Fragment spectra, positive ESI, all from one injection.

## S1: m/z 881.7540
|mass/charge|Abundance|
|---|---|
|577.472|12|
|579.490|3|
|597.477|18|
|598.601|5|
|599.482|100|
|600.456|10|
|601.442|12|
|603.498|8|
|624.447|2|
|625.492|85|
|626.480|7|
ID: Ion formula probably C55H102NaO6+. A better scan would help confirm this. tR 28.1 min.

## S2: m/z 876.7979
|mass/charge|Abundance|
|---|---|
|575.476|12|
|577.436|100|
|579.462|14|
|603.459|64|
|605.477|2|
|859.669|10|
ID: Ion formula probably C55H106NO6+. A better scan would help confirm this. Some main peaks are unassigned, so the spectrum may be mixed. tR 28.1 min.

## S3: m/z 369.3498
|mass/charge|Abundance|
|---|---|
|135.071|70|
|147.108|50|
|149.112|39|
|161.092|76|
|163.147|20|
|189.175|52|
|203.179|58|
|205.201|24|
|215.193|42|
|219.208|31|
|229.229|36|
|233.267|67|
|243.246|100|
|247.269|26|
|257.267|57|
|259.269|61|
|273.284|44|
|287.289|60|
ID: Ion formula C27H45+; adduct and structure open. A better scan would help confirm this. Some main peaks are unassigned, so the spectrum may be mixed. tR 28.1 min.

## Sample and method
Source: Homo sapiens
Mass spectrometer: LTQ Velos ETD
Study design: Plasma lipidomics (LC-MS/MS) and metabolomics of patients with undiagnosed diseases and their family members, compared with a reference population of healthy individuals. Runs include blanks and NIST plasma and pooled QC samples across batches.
Method: LC-MS/MS lipidomics, positive mode
Clinical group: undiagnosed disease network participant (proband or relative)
Material: blood plasma
Title: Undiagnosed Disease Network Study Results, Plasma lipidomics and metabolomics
